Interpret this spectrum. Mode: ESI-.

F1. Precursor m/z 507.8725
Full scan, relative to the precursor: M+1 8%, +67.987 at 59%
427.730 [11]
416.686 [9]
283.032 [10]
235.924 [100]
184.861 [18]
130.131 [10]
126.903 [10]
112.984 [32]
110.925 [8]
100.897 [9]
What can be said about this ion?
Likely inorganic or metal-containing ion. tR 1222 s. Energy setting: 25.

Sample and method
Organism or sample type: Mus musculus
Acquired on: Thermo Q Exactive Plus Orbitrap
Study design: Hepatic lipidomics in mice tests how overexpressed LBP (LBP knock-in) changes liver lipid composition on normal or 16-week high-fat diet. A second set compares wild-type mice after 24 h fasting with and without 3 h N-acetylcysteine treatment.
Preparation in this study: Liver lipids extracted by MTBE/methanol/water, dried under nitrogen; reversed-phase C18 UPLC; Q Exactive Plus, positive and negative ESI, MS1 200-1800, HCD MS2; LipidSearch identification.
Sample: genotype: wild type; treatment: high-fat diet; time: 16 weeks; method: negative mode, reversed phase C18; material: liver
Title: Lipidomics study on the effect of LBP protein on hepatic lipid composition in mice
